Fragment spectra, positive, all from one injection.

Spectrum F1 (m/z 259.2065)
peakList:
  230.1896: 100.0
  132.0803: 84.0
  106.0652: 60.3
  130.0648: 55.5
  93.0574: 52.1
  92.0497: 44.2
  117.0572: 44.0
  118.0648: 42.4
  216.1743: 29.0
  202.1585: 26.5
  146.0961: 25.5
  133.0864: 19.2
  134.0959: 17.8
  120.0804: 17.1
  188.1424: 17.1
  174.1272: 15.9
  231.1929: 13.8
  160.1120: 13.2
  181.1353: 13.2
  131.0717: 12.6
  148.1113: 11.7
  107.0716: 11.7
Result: No confident formula. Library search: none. It comes off at 1448 s.

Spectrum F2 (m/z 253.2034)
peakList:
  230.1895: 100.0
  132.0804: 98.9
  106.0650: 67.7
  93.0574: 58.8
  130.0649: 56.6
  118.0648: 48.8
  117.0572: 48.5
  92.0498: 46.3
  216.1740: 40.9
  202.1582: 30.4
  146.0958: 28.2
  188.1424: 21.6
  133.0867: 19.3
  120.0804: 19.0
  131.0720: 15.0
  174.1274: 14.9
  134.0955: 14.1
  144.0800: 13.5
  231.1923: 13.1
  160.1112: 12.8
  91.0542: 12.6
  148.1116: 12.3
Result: Low-mass fragments fit 106.0650 C7H8N+, 92.0498 C6H6N+. No confident formula. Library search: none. It comes off at 1450 s.

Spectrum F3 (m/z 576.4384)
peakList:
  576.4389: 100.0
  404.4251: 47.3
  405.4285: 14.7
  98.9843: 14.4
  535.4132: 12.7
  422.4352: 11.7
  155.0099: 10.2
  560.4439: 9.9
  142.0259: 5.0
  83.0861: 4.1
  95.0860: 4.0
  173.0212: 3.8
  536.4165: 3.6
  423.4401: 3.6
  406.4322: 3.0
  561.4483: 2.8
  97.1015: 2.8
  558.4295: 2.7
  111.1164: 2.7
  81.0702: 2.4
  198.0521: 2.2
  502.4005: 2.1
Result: Low-mass fragments fit 111.1164 C8H15+, 97.1015 C7H13+, 95.0860 C7H11+, 83.0861 C6H11+, 81.0702 C6H9+. No confident formula. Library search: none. It comes off at 1469 s.

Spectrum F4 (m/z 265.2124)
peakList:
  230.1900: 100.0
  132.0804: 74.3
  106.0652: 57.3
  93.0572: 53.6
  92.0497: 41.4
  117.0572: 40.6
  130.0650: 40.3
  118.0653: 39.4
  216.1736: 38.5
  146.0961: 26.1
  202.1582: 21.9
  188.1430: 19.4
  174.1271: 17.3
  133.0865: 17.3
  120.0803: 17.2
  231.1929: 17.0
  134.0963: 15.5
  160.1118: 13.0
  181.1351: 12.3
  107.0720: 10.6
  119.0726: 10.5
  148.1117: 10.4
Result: No confident formula. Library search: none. It comes off at 1451 s.

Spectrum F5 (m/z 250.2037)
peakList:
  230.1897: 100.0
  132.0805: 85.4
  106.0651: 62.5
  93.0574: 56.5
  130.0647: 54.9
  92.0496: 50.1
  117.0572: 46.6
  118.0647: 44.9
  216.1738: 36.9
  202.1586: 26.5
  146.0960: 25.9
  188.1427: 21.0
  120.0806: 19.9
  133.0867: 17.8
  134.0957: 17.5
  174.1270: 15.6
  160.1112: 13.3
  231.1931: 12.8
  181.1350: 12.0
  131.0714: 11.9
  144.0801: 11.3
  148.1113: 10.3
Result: No confident formula. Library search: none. It comes off at 1448 s.

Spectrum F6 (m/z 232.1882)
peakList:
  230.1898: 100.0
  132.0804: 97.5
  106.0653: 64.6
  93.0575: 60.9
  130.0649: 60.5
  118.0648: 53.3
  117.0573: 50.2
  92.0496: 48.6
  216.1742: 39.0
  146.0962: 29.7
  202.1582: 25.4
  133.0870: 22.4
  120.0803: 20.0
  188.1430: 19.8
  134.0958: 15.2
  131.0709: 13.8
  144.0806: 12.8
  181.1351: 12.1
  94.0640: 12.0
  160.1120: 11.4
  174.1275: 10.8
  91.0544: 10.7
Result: No confident formula. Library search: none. It comes off at 1450 s.

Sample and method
Source: Lamellodysidea (sponge)
Preparation in this study: Freeze-dried sponge tissue extracted in dichloromethane-methanol 1:1, resuspended in methanol; C18 reversed-phase UPLC, Bruker ImpactII Qq-TOF, positive ESI, data-dependent MS/MS.
Run details: material: frozen sponge tissue; method: C18 reversed phase, positive ESI, Bruker ImpactII Qq-TOF; setting: Solomon Islands; extract: dichloromethane-methanol (1:1)
Data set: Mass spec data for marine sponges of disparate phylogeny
Tags: Marine sponge, Natural products
